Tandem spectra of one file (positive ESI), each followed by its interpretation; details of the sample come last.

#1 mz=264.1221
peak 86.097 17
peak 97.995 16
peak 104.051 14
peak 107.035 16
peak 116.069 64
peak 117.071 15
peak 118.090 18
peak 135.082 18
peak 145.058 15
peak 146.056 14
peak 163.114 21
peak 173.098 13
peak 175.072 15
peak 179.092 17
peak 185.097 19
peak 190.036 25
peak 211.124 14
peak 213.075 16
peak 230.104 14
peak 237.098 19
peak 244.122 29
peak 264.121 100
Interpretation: Ion formula probably C14H18NO4+. Retention time: 2.9 min.

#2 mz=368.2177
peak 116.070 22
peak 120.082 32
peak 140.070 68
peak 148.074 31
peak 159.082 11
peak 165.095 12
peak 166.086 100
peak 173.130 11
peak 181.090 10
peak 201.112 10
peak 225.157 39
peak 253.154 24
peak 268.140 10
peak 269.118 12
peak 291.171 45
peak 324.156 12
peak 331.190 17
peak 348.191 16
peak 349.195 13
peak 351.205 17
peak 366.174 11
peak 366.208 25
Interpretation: Ion formula probably C18H30N3O5+. This scan alone may not settle the call. Estimated probability 0.72. Retention time: 3.1 min.
Annotated peaks: 116.070 C5H10NO2+; 120.082 C8H10N+; 140.070 C7H10NO2+; 166.086 C9H12NO2+; 201.112 C10H17O4+; 253.154 C13H21N2O3+; 291.171 C16H23N2O3+ (loss of C2H7NO2); 324.156 C15H22N3O5+ (loss of C3H8)

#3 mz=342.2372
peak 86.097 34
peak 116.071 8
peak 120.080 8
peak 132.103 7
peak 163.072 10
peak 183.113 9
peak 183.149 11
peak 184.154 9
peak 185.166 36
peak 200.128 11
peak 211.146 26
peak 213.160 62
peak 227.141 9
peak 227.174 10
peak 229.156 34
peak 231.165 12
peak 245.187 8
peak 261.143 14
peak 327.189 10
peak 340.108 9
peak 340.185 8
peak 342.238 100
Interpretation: Ion formula probably C17H32N3O4+. Estimated probability 0.51. Retention time: 3.0 min.
Annotated peaks: 86.097 C5H12N+; 116.071 C5H10NO2+; 120.080 C8H10N+; 132.103 C6H14NO2+; 163.072 C5H11N2O4+; 183.113 C9H15N2O2+; 183.149 C10H19N2O+; 185.166 C10H21N2O+; 200.128 C10H18NO3+; 211.146 C11H19N2O2+; 213.160 C11H21N2O2+; 227.141 C11H19N2O3+; 227.174 C12H23N2O2+; 229.156 C11H21N2O3+; 245.187 C12H25N2O3+ (loss of C5H7NO); 342.238 C17H32N3O4+ (precursor)

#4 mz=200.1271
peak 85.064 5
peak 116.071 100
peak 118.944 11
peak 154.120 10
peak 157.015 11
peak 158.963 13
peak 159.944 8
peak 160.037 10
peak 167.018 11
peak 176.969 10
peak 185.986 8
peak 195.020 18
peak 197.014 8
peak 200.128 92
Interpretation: Ion C10H18NO3+, likely [M+H]+ of C10H17NO3; structure open. Estimated probability 0.90. Retention time: 3.1 min.
Annotated peaks: 85.064 C5H9O+; 116.071 C5H10NO2+ (loss of C5H8O); 200.128 C10H18NO3+ (precursor)

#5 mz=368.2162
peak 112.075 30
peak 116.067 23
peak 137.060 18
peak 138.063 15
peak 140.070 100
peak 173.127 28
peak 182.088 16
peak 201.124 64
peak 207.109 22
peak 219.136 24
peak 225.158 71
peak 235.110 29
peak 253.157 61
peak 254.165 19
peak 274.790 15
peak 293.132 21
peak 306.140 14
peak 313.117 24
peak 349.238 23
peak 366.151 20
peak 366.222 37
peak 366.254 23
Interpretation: Ion formula probably C18H30N3O5+. This scan alone may not settle the call. Estimated probability 0.78. Retention time: 3.1 min.
Annotated peaks: 112.075 C6H10NO+; 137.060 C8H9O2+; 140.070 C7H10NO2+; 201.124 C9H17N2O3+; 225.158 C12H21N2O2+; 254.165 C16H20N3+

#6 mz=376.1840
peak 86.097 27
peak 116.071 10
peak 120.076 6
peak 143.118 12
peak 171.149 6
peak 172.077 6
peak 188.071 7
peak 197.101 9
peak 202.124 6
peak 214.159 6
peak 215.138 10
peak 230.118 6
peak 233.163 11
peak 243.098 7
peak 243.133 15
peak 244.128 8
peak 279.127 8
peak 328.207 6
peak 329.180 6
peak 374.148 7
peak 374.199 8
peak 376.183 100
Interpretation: Ion formula probably C19H26N3O5+. This scan alone may not settle the call. Estimated probability 0.70. Retention time: 3.0 min.
Annotated peaks: 86.097 C5H12N+; 116.071 C5H10NO2+; 120.076 C3H10N3O2+; 143.118 C7H15N2O+; 171.149 C9H19N2O+; 172.077 C11H10NO+; 188.071 C11H10NO2+; 202.124 C13H16NO+; 214.159 C15H20N+; 215.138 C10H19N2O3+; 230.118 C14H16NO2+; 243.098 C10H15N2O5+; 243.133 C11H19N2O4+; 244.128 C10H18N3O4+; 376.183 C19H26N3O5+ (precursor)

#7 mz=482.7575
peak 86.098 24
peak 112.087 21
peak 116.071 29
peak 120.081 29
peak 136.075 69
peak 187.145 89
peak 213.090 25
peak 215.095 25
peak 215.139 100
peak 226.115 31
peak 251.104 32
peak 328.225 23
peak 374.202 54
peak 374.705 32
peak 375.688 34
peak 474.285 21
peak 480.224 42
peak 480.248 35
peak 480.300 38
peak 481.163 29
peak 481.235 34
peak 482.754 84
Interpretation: Low-mass fragments fit 120.081 C8H10N+, 116.071 C5H10NO2+. Commonly read as 120.081 (phenylalanine immonium), though other structures fit. Retention time: 2.9 min.

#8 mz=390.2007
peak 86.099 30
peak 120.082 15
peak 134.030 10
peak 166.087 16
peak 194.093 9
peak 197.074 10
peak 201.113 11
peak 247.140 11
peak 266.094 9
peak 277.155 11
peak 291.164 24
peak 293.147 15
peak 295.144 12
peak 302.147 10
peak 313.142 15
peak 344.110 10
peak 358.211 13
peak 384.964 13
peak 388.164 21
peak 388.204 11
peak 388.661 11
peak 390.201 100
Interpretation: Ion formula probably C20H28N3O5+. This ion alone may not settle the call. Retention time: 3.2 min.

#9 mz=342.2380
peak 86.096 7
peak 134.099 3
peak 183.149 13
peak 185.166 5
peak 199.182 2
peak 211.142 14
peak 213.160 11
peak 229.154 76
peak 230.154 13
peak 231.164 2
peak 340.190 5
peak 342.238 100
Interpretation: [M+H]+ of C17H31N3O4; probably diprotin A, CCC(C)C(N)C(=O)N1CCCC1C(=O)NC(C(=O)O)C(C)CC or a near isomer. Estimated probability 0.90. Retention time: 2.9 min.
Annotated peaks: 86.096 C5H12N+; 183.149 C10H19N2O+; 185.166 C10H21N2O+; 211.142 C11H19N2O2+; 213.160 C11H21N2O2+; 229.154 C11H21N2O3+; 230.154 C15H20NO+; 342.238 C17H32N3O4+ (precursor)
Ranked candidates for C17H31N3O4 [M+H]+: diprotin A, CCC(C)C(N)C(=O)N1CCCC1C(=O)NC(C(=O)O)C(C)CC (0.38); Ile-Pro-Leu, CCC(C)C(N)C(=O)N1CCCC1C(=O)NC(CC(C)C)C(=O)O (0.06); Leu-Pro-Ile, CCC(C)C(NC(=O)C1CCCN1C(=O)C(N)CC(C)C)C(=O)O (0.05); not listed (0.51)

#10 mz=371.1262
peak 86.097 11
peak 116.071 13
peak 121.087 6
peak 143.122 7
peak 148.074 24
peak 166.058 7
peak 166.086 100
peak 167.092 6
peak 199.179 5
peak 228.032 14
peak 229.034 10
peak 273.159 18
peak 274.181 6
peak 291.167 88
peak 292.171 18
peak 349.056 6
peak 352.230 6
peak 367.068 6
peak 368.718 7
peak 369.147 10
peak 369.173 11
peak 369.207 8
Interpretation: Low-mass fragments fit 116.071 C5H10NO2+, 86.097 C5H12N+. Ranked ion formulas (unconfirmed): C16H23N2O6S+, score 0.10. Retention time: 3.2 min.

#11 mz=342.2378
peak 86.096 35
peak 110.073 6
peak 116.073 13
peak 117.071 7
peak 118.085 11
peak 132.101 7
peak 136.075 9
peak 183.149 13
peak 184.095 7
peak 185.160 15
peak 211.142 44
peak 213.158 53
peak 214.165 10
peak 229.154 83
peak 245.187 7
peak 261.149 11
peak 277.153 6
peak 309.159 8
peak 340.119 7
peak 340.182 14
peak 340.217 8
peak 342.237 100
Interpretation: [M+H]+ of C17H31N3O4; a weak lead is diprotin A, CCC(C)C(N)C(=O)N1CCCC1C(=O)NC(C(=O)O)C(C)CC or something close to it. Estimated probability 0.57. Retention time: 3.0 min.
Annotated peaks: 86.096 C5H12N+; 117.071 C9H9+; 118.085 C5H12NO2+; 132.101 C6H14NO2+; 136.075 C8H10NO+; 183.149 C10H19N2O+; 184.095 C9H14NO3+; 213.158 C11H21N2O2+; 229.154 C11H21N2O3+; 245.187 C12H25N2O3+ (loss of C5H7NO); 342.237 C17H32N3O4+ (precursor)
Ranked candidates for C17H31N3O4 [M+H]+: diprotin A, CCC(C)C(N)C(=O)N1CCCC1C(=O)NC(C(=O)O)C(C)CC (0.15); not listed (0.85)

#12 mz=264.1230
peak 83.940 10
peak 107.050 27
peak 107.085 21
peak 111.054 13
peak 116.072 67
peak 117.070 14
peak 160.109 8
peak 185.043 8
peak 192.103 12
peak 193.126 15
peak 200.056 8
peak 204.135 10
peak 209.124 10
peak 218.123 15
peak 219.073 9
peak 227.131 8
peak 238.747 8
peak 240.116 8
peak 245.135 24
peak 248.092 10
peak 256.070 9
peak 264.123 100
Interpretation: Ion C14H18NO4+, likely [M+H]+ of C14H17NO4; structure open. Retention time: 2.9 min.

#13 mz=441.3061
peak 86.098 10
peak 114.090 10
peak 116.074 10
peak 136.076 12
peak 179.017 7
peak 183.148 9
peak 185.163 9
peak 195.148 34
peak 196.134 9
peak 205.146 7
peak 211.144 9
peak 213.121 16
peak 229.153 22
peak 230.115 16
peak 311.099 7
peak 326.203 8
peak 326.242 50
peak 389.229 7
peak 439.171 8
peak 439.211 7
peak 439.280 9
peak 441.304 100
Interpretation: Ion formula probably C22H41N4O5+. Estimated probability 0.57. Retention time: 3.0 min.
Annotated peaks: 86.098 C5H12N+; 136.076 C8H10NO+; 183.148 C10H19N2O+; 185.163 C10H21N2O+; 195.148 C11H19N2O+; 196.134 C11H18NO2+; 211.144 C11H19N2O2+; 213.121 C10H17N2O3+; 229.153 C11H21N2O3+; 326.242 C17H32N3O3+; 441.304 C22H41N4O5+ (precursor)

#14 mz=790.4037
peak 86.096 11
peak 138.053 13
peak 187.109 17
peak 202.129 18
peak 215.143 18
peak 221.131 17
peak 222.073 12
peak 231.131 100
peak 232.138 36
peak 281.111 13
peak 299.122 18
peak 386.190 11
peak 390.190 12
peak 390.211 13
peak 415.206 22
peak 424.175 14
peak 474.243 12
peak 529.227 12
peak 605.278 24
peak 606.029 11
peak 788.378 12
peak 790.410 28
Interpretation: Low-mass fragments fit 86.096 C5H12N+. Retention time: 2.9 min.

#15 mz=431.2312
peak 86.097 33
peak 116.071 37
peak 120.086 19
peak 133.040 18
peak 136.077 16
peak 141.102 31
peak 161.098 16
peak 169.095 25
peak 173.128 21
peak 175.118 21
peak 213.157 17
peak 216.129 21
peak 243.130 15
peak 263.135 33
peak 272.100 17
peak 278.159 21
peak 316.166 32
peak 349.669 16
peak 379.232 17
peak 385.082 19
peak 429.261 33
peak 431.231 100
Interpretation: Ion C22H31N4O5+, likely [M+H]+ of C22H30N4O5; structure open. This scan alone may not settle the call. Estimated probability 0.70. Retention time: 3.0 min.
Annotated peaks: 86.097 C5H12N+; 116.071 C5H10NO2+; 133.040 C7H5N2O+; 141.102 C7H13N2O+; 161.098 C11H13O+; 173.128 C8H17N2O2+; 175.118 C6H15N4O2+; 263.135 C9H19N4O5+; 272.100 C14H14N3O3+; 316.166 C17H22N3O3+; 431.231 C22H31N4O5+ (precursor)

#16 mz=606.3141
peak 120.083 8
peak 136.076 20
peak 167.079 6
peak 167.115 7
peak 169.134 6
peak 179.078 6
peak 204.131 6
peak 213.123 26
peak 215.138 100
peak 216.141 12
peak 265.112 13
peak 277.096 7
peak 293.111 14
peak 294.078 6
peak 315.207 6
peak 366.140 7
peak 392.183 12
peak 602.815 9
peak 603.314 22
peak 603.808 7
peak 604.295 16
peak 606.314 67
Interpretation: Ion formula probably C29H44N5O9+. This scan alone may not settle the call. Estimated probability 0.67. Retention time: 3.0 min.
Annotated peaks: 136.076 C8H10NO+; 167.115 C4H15N4O3+; 169.134 C9H17N2O+; 179.078 C4H11N4O4+; 213.123 C10H17N2O3+; 215.138 C10H19N2O3+; 265.112 C8H17N4O6+; 315.207 C19H27N2O2+; 366.140 C15H20N5O6+; 392.183 C19H26N3O6+; 606.314 C29H44N5O9+ (precursor)

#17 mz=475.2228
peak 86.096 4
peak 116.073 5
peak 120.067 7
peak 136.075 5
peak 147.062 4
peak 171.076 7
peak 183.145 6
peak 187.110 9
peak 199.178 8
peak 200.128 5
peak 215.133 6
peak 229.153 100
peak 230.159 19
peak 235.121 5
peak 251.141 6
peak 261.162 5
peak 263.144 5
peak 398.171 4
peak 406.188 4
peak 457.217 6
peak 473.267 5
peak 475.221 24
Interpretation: Ion C20H35N4O7S+, likely [M+H]+ of C20H34N4O7S; structure open. This scan alone may not settle the call. Estimated probability 0.88. Retention time: 3.0 min.
Annotated peaks: 86.096 C5H12N+; 120.067 C4H10NO3+; 136.075 C8H10NO+; 171.076 C7H11N2O3+; 200.128 C10H18NO3+; 215.133 C9H19N4S+; 229.153 C11H21N2O3+; 475.221 C20H35N4O7S+ (precursor)

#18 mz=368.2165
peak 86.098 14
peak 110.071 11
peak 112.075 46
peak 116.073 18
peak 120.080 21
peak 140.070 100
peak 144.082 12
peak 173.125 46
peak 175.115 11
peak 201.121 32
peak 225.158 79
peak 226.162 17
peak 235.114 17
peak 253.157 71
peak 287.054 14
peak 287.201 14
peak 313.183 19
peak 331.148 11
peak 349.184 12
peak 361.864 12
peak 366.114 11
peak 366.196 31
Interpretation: Ion formula probably C18H30N3O5+. This scan alone may not settle the call. Estimated probability 0.77. Retention time: 3.1 min.
Annotated peaks: 110.071 C5H8N3+; 112.075 C6H10NO+; 120.080 C8H10N+; 140.070 C7H10NO2+; 144.082 C10H10N+; 225.158 C12H21N2O2+

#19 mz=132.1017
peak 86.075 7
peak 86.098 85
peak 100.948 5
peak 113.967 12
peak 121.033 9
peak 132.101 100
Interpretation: [M+H]+ of C6H13NO2; a weak lead is Leucine, CC(C)CC(N)C(=O)O or something close to it. Estimated probability 0.63. Retention time: 3.0 min.
Annotated peaks: 86.098 C5H12N+ (loss of CH2O2); 132.101 C6H14NO2+ (precursor)
Ranked candidates for C6H13NO2 [M+H]+: Leucine, CC(C)CC(N)C(=O)O (0.63); Isoleucine, CCC(C)C(N)C(=O)O (0.06); not listed (0.31)

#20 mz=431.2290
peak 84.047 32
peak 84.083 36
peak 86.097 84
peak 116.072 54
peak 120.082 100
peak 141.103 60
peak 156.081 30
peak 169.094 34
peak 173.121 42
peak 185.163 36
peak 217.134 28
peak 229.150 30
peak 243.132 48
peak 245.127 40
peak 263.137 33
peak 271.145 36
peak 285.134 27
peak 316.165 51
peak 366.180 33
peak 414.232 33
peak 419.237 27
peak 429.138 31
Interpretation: Ion C22H31N4O5+, likely [M+H]+ of C22H30N4O5; structure open. Class: Polypeptides. This scan alone may not settle the call. Estimated probability 0.84. Retention time: 3.0 min.
Annotated peaks: 86.097 C5H12N+; 116.072 C5H10NO2+; 120.082 C8H10N+; 141.103 C7H13N2O+; 156.081 C11H10N+; 185.163 C10H21N2O+; 217.134 C13H17N2O+; 243.132 C11H19N2O4+; 245.127 C14H17N2O2+; 271.145 C16H19N2O2+; 285.134 C15H17N4O2+; 316.165 C17H22N3O3+; 366.180 C21H24N3O3+ (loss of CH7NO2)
Ranked candidates for C22H30N4O5 [M+H]+: CC(N)C(=O)N1CCCC1C(=O)NC(Cc1ccccc1)C(=O)N1CCCC1C(=O)O (in silico) (0.07); CC(NC(=O)C1CCCN1)C(=O)NC(Cc1ccccc1)C(=O)N1CCCC1C(=O)O (in silico) (0.03); not listed (0.90)

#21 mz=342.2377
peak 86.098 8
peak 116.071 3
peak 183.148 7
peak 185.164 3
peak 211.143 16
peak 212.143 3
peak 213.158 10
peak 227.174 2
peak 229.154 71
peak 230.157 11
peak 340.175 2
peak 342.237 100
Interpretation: [M+H]+ of C17H31N3O4; a weak lead is diprotin A, CCC(C)C(N)C(=O)N1CCCC1C(=O)NC(C(=O)O)C(C)CC or something close to it. Class: Carboxylic acids and derivatives. Estimated probability 0.60. Retention time: 2.9 min.
Annotated peaks: 86.098 C5H12N+; 183.148 C10H19N2O+; 211.143 C11H19N2O2+; 213.158 C11H21N2O2+; 229.154 C11H21N2O3+; 342.237 C17H32N3O4+ (precursor)
Ranked candidates for C17H31N3O4 [M+H]+: diprotin A, CCC(C)C(N)C(=O)N1CCCC1C(=O)NC(C(=O)O)C(C)CC (0.15); not listed (0.85)

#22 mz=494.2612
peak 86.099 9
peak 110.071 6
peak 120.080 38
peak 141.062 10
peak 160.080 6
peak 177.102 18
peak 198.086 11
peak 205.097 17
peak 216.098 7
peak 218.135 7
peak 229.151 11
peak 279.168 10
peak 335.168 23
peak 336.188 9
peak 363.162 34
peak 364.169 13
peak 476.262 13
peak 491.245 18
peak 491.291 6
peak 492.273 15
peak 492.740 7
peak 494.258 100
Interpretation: Ion formula probably C23H36N5O7+. Estimated probability 0.83. Retention time: 3.1 min.
Annotated peaks: 110.071 C5H8N3+; 120.080 C8H10N+; 177.102 C10H13N2O+; 198.086 C8H12N3O3+; 205.097 C11H13N2O2+; 216.098 C8H14N3O4+; 336.188 C12H26N5O6+; 494.258 C23H36N5O7+ (precursor)

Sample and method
Sample origin: Mus musculus
MS platform: maXis
Preparation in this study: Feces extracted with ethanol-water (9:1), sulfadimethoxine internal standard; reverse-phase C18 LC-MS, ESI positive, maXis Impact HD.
Treatment: high-fat diet
Health: T1d, NASH driven HCC
Method: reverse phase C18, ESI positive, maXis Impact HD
Extract: ethanol-water (9:1)
Material: feces
Antibiotics: none
Genotype: Pigr knockout
Strain: C57Bl/6
Time: 6 months
Title: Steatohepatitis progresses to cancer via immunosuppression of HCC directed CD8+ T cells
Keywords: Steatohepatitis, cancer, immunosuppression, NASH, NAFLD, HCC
